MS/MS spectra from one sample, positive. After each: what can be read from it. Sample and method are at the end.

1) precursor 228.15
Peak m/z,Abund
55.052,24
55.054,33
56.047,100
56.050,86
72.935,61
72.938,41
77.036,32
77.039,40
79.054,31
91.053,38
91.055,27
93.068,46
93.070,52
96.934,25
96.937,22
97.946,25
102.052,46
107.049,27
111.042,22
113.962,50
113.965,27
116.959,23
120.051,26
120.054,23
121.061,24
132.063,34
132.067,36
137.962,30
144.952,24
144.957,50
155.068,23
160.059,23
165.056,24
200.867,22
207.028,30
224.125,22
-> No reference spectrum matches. No confident formula. Small ions: 93.070 C7H9+, 79.054 C6H7+, 77.039 C6H5+, 56.050 C3H6N+, 55.054 C4H7+. RT = 312 s

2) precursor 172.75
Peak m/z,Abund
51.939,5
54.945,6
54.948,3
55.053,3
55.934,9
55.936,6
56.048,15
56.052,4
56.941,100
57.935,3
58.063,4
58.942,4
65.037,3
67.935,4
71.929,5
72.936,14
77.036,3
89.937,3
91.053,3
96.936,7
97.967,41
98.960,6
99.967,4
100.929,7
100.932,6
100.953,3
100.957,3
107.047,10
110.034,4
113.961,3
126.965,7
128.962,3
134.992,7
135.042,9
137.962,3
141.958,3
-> Likely inorganic or metal-containing ion. RT = 313 s

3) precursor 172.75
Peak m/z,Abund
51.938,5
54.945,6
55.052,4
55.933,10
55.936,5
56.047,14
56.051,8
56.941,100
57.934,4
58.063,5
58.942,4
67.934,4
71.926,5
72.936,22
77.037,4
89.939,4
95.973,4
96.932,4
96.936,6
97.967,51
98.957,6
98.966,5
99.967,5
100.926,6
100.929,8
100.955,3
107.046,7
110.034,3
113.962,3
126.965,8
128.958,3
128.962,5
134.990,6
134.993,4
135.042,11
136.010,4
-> Likely inorganic or metal-containing ion. RT = 314 s

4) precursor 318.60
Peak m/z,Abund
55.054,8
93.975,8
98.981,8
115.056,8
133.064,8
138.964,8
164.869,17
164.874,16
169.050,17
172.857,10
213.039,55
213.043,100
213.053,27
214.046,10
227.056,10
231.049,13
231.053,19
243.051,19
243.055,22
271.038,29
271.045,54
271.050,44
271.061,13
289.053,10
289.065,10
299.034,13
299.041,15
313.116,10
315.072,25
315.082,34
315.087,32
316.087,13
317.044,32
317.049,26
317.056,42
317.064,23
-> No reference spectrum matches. No confident formula. Small ions: 55.054 C4H7+. RT = 312 s

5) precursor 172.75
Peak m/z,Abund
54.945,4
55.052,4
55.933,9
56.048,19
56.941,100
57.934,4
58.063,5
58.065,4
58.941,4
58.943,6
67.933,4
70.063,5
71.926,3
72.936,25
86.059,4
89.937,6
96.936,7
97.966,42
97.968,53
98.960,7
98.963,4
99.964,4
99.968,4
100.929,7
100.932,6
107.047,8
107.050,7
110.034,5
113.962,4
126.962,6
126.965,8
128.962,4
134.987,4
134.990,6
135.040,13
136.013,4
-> Likely inorganic or metal-containing ion. RT = 312 s

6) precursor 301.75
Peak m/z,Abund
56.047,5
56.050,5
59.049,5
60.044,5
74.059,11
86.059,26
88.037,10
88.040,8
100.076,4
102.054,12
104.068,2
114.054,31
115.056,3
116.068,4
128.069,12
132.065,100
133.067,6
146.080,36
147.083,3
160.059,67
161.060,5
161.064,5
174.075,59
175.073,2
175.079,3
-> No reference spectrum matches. No confident formula. Small ions: 88.040 C3H6NO2+, 59.049 C3H7O+. RT = 314 s

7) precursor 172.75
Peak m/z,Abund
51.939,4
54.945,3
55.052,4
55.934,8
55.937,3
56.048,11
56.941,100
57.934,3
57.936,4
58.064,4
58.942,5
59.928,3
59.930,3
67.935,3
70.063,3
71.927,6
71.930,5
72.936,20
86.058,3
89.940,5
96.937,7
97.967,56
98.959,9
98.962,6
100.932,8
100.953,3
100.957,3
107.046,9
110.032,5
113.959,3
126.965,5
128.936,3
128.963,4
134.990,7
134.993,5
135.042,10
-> Likely inorganic or metal-containing ion. A better scan would help confirm this. RT = 312 s

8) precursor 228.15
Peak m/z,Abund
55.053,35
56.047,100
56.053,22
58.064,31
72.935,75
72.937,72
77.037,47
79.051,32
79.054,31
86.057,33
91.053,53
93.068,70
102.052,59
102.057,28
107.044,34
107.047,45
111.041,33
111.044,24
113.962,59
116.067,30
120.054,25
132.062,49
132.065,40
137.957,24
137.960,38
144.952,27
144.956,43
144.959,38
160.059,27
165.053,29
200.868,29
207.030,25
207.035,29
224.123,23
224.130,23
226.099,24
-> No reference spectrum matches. No confident formula. Small ions: 79.054 C6H7+. RT = 312 s

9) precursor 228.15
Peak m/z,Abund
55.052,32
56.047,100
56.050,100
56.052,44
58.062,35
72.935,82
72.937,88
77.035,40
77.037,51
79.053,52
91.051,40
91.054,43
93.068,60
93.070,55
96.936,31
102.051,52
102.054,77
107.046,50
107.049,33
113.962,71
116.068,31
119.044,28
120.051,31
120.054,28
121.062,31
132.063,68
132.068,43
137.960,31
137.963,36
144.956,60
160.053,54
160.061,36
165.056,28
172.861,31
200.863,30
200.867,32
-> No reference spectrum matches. No confident formula. Small ions: 93.070 C7H9+, 91.054 C7H7+, 56.050 C3H6N+. RT = 310 s

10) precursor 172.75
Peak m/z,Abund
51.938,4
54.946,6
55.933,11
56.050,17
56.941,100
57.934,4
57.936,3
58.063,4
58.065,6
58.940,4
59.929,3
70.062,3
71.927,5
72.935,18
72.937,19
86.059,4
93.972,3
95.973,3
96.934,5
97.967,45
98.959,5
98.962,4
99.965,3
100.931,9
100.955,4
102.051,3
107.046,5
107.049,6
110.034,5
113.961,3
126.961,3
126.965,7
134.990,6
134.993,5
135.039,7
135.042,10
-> Likely inorganic or metal-containing ion. A better scan would help confirm this. RT = 310 s

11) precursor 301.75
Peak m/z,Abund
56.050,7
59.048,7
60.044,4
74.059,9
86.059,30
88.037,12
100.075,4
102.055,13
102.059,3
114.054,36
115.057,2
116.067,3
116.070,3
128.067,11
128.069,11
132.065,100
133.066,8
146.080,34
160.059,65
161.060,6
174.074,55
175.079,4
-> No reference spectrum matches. No confident formula. Small ions: 56.050 C3H6N+. RT = 312 s

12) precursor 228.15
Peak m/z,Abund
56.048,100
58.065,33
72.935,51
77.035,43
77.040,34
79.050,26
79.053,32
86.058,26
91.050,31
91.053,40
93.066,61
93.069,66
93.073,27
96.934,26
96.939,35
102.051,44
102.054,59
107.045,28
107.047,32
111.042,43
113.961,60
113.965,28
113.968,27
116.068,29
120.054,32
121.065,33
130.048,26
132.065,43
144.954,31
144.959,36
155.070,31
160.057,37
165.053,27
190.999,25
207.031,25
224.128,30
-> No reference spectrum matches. No confident formula. Small ions: 58.065 C3H8N+. RT = 314 s

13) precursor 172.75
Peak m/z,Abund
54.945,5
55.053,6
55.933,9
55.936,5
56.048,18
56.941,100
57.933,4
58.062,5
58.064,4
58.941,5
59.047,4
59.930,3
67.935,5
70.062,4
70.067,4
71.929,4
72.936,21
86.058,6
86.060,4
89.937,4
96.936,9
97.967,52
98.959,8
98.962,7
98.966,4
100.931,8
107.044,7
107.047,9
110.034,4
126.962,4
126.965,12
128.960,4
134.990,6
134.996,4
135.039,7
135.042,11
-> Likely inorganic or metal-containing ion. A better scan would help confirm this. RT = 311 s

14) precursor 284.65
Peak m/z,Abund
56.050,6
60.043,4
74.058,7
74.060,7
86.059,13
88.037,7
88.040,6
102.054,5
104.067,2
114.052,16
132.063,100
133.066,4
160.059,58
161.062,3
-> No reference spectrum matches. No confident formula. Small ions: 74.060 C3H8NO+, 56.050 C3H6N+. RT = 312 s

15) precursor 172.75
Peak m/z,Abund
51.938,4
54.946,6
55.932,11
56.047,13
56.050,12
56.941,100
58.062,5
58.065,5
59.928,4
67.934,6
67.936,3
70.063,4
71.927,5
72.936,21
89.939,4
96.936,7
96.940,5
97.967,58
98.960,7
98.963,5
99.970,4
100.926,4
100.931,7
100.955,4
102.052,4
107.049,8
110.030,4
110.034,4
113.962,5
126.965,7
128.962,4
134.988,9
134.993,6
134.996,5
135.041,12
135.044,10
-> Likely inorganic or metal-containing ion. A better scan would help confirm this. RT = 314 s

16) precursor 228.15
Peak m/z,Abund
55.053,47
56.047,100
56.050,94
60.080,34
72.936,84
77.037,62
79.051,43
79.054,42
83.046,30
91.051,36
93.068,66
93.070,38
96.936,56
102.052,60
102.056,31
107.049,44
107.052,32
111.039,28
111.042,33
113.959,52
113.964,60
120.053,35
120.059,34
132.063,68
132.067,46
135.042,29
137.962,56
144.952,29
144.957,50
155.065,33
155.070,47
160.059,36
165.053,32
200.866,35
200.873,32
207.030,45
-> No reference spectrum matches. No confident formula. Small ions: 93.070 C7H9+, 79.054 C6H7+, 56.050 C3H6N+. RT = 313 s

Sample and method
Species named by the depositors: Water
This injection: method: in-house method, reversed-phase LC-HRMS; material: river water passive sampler extract
